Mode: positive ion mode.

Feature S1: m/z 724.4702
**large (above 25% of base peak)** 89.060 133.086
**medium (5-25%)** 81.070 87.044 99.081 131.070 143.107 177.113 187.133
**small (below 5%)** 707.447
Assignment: Small ions: 143.107 C8H15O2+, 133.086 C6H13O3+, 131.070 C6H11O3+, 99.081 C6H11O+, 89.060 C4H9O2+, 87.044 C4H7O2+, 81.070 C6H9+. It comes off at 5.7 min.

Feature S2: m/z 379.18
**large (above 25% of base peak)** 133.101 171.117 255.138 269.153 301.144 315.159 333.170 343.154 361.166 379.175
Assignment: Probably not a sample metabolite as such: calcium adduct ion, CaC16H34NO4Cl+. It comes off at 5.9 min.

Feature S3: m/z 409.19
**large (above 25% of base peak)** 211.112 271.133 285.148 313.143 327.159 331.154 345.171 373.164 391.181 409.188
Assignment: Probably not a sample metabolite as such: calcium adduct ion, CaC17H36NO5Cl+. A better scan would help confirm this. It comes off at 6.0 min.

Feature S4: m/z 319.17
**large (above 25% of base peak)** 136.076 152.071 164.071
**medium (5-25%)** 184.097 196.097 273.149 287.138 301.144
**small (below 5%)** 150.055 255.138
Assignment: Not annotated. It comes off at 5.9 min.

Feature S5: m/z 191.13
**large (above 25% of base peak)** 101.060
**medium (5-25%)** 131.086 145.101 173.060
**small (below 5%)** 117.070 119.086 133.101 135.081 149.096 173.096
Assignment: Small ions: 145.101 C11H13+, 131.086 C10H11+, 101.060 C5H9O2+. It comes off at 5.6 min.

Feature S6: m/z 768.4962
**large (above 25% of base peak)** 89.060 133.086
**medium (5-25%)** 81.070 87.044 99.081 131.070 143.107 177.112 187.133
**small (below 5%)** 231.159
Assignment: Small ions: 143.107 C8H15O2+, 133.086 C6H13O3+, 131.070 C6H11O3+, 99.081 C6H11O+, 89.060 C4H9O2+, 87.044 C4H7O2+, 81.070 C6H9+. It comes off at 5.8 min.

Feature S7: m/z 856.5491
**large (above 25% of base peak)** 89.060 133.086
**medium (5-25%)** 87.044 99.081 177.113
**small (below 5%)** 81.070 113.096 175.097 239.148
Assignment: Small ions: 133.086 C6H13O3+, 99.081 C6H11O+, 89.060 C4H9O2+, 87.044 C4H7O2+. It comes off at 6.1 min.

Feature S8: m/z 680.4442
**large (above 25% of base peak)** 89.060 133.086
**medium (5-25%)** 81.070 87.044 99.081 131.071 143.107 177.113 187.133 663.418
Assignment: Small ions: 143.107 C8H15O2+, 133.086 C6H13O3+, 131.071 C6H11O3+, 99.081 C6H11O+, 89.060 C4H9O2+, 87.044 C4H7O2+, 81.070 C6H9+. It comes off at 5.6 min.

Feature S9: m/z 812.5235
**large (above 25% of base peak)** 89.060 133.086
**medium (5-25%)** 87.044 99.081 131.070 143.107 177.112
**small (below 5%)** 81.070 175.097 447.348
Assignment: Small ions: 143.107 C8H15O2+, 133.086 C6H13O3+, 131.070 C6H11O3+, 99.081 C6H11O+, 89.060 C4H9O2+, 87.044 C4H7O2+. It comes off at 5.9 min.

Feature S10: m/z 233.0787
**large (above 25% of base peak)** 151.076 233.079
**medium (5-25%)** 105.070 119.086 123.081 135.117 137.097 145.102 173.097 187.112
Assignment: Small ions: 151.076 C9H11O2+, 137.097 C9H13O+, 123.081 C8H11O+, 119.086 C9H11+, 105.070 C8H9+. It comes off at 5.7 min.

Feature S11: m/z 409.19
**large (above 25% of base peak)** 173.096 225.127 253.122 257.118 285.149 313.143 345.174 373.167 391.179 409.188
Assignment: Probably not a sample metabolite as such: calcium adduct ion, CaC17H36NO5Cl+. A better scan would help confirm this. It comes off at 5.7 min.

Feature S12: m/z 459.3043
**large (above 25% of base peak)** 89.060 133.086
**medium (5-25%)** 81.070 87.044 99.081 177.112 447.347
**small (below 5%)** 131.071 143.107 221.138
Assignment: Small ions: 133.086 C6H13O3+, 99.081 C6H11O+, 89.060 C4H9O2+, 87.044 C4H7O2+, 81.070 C6H9+. It comes off at 6.1 min.

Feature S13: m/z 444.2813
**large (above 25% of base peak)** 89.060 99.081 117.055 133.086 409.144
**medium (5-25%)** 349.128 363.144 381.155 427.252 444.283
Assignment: Small ions: 133.086 C6H13O3+, 117.055 C5H9O3+, 99.081 C6H11O+, 89.060 C4H9O2+. It comes off at 5.6 min.

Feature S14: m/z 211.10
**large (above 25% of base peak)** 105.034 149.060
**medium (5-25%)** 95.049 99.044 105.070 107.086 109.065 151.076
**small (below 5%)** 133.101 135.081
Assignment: Small ions: 107.086 C8H11+, 105.070 C8H9+. It comes off at 5.7 min.

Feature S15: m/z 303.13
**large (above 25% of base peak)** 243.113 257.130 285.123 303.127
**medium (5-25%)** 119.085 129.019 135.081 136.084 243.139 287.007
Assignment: Small ions: 135.081 C9H11O+, 129.019 C5H5O4+, 119.085 C9H11+. It comes off at 5.9 min.

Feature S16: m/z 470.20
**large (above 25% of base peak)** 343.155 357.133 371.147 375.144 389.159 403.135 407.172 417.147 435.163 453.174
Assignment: No annotation. It comes off at 5.8 min.

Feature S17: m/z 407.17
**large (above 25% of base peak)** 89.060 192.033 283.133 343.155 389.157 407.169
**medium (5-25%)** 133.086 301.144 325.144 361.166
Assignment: Small ions: 133.086 C6H13O3+, 89.060 C4H9O2+. It comes off at 5.8 min.

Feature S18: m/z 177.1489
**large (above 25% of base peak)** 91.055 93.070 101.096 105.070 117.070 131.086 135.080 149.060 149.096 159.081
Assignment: Small ions: 101.096 C6H13O+. It comes off at 5.6 min.

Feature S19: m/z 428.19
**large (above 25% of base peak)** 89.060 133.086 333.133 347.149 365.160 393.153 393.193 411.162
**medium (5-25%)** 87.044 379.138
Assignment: Small ions: 133.086 C6H13O3+, 89.060 C4H9O2+, 87.044 C4H7O2+. It comes off at 6.0 min.

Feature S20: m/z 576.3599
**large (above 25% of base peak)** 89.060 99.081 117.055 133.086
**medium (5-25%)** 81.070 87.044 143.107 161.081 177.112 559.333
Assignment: Small ions: 161.081 C7H13O4+, 143.107 C8H15O2+, 133.086 C6H13O3+, 117.055 C5H9O3+, 99.081 C6H11O+, 89.060 C4H9O2+, 87.044 C4H7O2+, 81.070 C6H9+. It comes off at 6.0 min.

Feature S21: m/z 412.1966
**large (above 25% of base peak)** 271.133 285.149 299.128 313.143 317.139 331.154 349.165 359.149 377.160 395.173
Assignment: No annotation. It comes off at 5.8 min.

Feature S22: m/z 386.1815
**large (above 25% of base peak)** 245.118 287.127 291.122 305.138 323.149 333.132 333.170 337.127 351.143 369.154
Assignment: Not annotated. It comes off at 5.6 min.

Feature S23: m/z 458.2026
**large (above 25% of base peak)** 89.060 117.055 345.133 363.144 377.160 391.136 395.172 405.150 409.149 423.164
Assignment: Small ions: 117.055 C5H9O3+, 89.060 C4H9O2+. It comes off at 5.8 min.

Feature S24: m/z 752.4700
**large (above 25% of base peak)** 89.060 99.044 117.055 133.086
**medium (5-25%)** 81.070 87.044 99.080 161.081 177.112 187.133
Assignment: Small ions: 161.081 C7H13O4+, 133.086 C6H13O3+, 117.055 C5H9O3+, 99.080 C6H11O+, 99.044 C5H7O2+, 89.060 C4H9O2+, 87.044 C4H7O2+, 81.070 C6H9+. It comes off at 6.0 min.

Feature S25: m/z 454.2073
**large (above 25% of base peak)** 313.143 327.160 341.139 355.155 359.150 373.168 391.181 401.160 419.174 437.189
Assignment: Unknown. It comes off at 5.7 min.

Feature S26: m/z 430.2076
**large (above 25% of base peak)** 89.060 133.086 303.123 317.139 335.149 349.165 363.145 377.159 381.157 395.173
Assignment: Small ions: 133.086 C6H13O3+, 89.060 C4H9O2+. It comes off at 6.0 min.

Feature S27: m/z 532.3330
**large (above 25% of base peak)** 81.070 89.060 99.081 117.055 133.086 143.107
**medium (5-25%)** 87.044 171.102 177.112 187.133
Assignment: Small ions: 171.102 C9H15O3+, 143.107 C8H15O2+, 133.086 C6H13O3+, 117.055 C5H9O3+, 99.081 C6H11O+, 89.060 C4H9O2+, 87.044 C4H7O2+, 81.070 C6H9+. It comes off at 6.0 min.

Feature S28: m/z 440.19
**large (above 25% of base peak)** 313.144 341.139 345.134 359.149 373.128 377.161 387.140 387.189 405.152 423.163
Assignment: Unknown. It comes off at 5.6 min.

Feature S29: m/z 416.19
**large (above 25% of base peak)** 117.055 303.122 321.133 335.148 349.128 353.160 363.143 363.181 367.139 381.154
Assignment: Small ions: 117.055 C5H9O3+. It comes off at 5.7 min.

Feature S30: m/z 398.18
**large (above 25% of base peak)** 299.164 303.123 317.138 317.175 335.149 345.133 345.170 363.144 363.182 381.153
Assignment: No confident match or formula. It comes off at 5.8 min.

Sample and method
Source given for the study: environmental samples
Mass spectrometer: Q Exactive
Preparation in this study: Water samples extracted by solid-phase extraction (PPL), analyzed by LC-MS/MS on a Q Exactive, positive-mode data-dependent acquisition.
This injection: extract: solid-phase extraction (PPL); material: reef seawater dissolved organic matter (PPL extract); setting: coral reef, Moorea
Dataset: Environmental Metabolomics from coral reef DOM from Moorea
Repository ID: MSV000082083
